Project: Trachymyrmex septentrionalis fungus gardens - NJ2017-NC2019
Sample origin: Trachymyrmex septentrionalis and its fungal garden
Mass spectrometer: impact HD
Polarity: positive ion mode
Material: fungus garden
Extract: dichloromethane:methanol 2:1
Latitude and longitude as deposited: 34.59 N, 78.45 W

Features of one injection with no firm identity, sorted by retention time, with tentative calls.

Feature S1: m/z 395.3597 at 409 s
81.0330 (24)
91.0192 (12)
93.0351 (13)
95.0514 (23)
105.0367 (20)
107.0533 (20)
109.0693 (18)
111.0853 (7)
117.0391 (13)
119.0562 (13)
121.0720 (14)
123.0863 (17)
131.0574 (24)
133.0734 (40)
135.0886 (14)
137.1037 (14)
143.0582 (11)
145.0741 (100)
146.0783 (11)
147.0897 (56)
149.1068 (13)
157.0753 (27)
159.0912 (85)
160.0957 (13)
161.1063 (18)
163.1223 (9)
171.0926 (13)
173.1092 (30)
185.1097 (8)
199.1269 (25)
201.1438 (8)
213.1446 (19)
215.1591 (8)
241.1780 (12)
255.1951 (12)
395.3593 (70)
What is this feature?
Fragments with one fitting formula: 159.0912 C10H11N2+, 149.1068 C9H13N2+, 81.0330 C5H5O+.

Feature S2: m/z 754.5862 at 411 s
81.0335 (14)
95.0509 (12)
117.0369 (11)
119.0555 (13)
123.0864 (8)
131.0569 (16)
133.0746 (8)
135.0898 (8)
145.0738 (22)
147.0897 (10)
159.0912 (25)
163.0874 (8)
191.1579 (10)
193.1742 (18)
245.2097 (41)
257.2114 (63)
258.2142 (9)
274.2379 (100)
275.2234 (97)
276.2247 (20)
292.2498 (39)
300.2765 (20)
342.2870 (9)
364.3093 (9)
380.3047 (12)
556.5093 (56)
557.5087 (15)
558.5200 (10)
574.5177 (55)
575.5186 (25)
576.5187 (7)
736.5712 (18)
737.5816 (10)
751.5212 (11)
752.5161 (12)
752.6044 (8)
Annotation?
Fragments with one fitting formula: 159.0912 C10H11N2+, 81.0335 C5H5O+.

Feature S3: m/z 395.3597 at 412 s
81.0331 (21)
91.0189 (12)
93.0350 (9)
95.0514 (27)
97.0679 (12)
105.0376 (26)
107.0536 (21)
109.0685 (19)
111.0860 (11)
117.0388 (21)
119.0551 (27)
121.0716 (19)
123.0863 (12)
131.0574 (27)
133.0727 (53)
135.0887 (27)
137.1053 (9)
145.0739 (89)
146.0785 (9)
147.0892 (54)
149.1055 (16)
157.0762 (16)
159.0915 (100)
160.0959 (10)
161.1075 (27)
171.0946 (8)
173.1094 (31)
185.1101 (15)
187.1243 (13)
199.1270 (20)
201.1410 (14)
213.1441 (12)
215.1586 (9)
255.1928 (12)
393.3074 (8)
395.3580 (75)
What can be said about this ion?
Fragments with one fitting formula: 161.1075 C10H13N2+, 159.0915 C10H11N2+, 157.0762 C10H9N2+, 81.0331 C5H5O+.

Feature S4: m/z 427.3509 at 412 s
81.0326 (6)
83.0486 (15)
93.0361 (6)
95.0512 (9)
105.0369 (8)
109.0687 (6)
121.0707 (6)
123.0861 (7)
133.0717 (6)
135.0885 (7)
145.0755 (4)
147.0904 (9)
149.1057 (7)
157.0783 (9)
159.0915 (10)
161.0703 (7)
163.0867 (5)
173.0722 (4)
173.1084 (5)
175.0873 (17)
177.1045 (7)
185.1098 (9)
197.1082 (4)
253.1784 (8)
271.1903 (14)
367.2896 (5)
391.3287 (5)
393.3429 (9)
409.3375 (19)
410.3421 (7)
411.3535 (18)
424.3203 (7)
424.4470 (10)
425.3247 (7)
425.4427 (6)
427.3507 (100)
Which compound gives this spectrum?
Losses from the precursor: 2 H2O to 391.3287. Fragments with one fitting formula: 159.0915 C10H11N2+, 83.0486 C5H7O+.

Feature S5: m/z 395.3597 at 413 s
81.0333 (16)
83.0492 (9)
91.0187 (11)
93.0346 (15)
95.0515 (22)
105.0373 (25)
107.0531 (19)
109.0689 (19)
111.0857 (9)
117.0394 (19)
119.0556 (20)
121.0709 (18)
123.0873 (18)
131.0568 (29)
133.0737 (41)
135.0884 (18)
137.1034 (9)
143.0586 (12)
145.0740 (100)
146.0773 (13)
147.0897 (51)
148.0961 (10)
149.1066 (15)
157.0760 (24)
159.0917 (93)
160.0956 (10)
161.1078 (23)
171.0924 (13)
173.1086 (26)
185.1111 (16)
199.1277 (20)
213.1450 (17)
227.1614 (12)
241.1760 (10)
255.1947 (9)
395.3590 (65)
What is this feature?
Fragments with one fitting formula: 161.1078 C10H13N2+, 159.0917 C10H11N2+, 157.0760 C10H9N2+, 83.0492 C5H7O+, 81.0333 C5H5O+.

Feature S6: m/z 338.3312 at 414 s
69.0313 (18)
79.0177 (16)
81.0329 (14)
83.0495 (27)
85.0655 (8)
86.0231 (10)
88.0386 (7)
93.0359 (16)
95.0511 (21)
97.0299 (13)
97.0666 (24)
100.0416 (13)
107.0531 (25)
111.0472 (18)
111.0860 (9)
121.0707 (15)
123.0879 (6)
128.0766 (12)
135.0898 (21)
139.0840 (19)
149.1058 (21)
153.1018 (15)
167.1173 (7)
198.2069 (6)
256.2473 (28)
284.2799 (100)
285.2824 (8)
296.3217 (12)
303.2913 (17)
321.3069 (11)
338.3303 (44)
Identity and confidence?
Fragments with one fitting formula: 83.0495 C5H7O+, 79.0177 C5H3O+.

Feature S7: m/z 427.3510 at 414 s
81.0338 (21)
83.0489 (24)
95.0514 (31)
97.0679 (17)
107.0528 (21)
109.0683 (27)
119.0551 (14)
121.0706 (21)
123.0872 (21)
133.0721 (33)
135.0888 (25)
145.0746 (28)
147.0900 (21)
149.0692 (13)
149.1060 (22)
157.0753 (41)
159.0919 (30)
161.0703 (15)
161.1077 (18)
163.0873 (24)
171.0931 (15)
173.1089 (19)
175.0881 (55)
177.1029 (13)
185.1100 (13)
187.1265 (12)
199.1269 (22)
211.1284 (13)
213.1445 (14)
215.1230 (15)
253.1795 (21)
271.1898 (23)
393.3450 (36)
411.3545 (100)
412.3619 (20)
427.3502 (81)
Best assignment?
Fragments with one fitting formula: 161.1077 C10H13N2+, 159.0919 C10H11N2+, 83.0489 C5H7O+, 81.0338 C5H5O+.

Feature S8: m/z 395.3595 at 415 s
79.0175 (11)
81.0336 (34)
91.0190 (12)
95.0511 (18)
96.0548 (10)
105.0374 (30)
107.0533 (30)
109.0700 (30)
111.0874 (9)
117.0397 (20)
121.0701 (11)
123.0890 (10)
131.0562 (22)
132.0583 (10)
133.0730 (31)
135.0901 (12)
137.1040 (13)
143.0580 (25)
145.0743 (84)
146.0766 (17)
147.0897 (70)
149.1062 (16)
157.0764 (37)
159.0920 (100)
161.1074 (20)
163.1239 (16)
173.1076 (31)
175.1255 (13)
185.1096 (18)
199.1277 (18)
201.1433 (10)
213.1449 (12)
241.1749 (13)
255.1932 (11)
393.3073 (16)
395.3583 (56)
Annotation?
Fragments with one fitting formula: 173.1076 C11H13N2+, 161.1074 C10H13N2+, 159.0920 C10H11N2+, 157.0764 C10H9N2+, 81.0336 C5H5O+, 79.0175 C5H3O+.

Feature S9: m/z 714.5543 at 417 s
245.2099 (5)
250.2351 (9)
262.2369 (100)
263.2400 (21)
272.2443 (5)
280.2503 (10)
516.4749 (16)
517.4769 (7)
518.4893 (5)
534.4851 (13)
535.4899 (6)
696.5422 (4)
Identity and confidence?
Tentatively the lipid HexCer 34:2;O3 (C40H75NO9, [M+H]+). Confidence 0.51.
Fragment ions: m/z 262.2369 C14H32NO3+; m/z 696.5422 C40H74NO8+ (loss of H2O)

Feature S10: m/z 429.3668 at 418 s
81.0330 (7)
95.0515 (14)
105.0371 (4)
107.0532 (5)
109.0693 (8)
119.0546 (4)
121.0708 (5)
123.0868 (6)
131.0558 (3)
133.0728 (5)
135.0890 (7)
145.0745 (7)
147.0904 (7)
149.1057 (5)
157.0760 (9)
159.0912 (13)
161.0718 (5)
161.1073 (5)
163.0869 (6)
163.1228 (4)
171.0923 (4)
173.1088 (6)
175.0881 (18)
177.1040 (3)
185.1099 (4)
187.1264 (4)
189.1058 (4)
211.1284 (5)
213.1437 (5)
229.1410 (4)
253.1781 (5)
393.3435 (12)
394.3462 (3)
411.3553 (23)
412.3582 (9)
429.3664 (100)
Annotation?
Losses from the precursor: H2O to 411.3553. Fragments with one fitting formula: 163.1228 C10H15N2+, 161.1073 C10H13N2+, 157.0760 C10H9N2+, 81.0330 C5H5O+.

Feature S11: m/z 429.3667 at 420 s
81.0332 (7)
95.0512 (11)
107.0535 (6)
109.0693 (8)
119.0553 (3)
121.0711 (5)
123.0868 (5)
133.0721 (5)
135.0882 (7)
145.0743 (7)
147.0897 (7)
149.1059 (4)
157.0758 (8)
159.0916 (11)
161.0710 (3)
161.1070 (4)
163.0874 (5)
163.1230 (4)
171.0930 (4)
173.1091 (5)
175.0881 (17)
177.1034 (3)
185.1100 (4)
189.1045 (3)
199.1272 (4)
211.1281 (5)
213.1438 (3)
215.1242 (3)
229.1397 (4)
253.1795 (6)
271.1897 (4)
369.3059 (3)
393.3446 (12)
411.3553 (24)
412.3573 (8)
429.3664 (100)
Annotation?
Losses from the precursor: H2O to 411.3553, 2 H2O to 393.3446. Fragments with one fitting formula: 163.1230 C10H15N2+, 161.1070 C10H13N2+, 159.0916 C10H11N2+, 157.0758 C10H9N2+, 81.0332 C5H5O+.

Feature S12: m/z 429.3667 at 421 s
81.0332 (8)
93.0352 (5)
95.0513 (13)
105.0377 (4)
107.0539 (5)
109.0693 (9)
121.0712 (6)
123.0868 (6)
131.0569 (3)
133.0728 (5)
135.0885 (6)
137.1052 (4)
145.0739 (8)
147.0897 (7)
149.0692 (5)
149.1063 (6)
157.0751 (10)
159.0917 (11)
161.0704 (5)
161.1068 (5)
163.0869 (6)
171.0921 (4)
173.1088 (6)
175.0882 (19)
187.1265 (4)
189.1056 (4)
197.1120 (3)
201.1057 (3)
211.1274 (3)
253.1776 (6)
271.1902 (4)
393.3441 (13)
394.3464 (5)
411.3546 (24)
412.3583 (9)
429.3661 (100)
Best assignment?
Losses from the precursor: H2O to 411.3546, 2 H2O to 393.3441. Fragments with one fitting formula: 171.0921 C11H11N2+, 159.0917 C10H11N2+, 81.0332 C5H5O+.

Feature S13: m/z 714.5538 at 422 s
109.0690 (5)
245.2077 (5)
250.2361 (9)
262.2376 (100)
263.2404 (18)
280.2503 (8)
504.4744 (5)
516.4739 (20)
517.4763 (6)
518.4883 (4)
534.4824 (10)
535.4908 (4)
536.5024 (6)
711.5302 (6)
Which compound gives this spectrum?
Likely formula C40H75NO9 ([M+H]+, ion C40H76NO9+). Confidence 0.79.
Fragment ions: m/z 262.2376 C14H32NO3+; m/z 536.5024 C34H66NO3+

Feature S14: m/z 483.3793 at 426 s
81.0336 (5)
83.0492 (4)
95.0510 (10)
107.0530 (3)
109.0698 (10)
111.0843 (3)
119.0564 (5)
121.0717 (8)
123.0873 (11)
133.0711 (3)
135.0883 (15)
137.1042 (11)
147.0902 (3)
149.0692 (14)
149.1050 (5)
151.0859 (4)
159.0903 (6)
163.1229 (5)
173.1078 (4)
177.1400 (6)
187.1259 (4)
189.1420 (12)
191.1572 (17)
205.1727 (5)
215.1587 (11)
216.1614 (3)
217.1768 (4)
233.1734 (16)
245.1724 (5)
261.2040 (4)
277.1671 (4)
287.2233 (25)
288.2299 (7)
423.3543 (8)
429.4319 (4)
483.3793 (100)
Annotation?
Fragments with one fitting formula: 173.1078 C11H13N2+, 163.1229 C10H15N2+, 83.0492 C5H7O+, 81.0336 C5H5O+.

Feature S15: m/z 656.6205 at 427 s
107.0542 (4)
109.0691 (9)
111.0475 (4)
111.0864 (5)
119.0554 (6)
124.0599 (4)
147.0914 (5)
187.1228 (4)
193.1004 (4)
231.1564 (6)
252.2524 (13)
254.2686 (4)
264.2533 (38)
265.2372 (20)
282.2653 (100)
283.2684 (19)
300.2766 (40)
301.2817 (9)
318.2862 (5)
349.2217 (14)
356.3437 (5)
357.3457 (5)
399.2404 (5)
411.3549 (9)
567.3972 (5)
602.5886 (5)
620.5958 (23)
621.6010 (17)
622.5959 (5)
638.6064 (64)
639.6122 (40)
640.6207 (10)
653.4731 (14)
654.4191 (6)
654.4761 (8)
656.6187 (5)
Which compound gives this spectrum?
Best ion formula, uncertain: C40H82NO5+. Some main peaks are unassigned, so the spectrum may be mixed.

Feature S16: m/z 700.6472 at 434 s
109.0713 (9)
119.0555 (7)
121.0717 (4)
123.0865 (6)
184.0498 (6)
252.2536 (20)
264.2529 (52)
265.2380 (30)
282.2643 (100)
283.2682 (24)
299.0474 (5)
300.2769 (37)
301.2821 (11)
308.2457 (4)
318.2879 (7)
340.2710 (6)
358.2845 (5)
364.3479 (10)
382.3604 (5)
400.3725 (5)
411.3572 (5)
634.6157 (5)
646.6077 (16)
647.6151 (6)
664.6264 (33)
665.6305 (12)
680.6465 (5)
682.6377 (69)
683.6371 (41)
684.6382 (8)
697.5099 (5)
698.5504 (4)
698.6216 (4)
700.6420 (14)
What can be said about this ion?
Best ion formula, uncertain: C42H86NO6+. This scan alone may not settle the call. Some main peaks are unassigned, so the spectrum may be mixed.
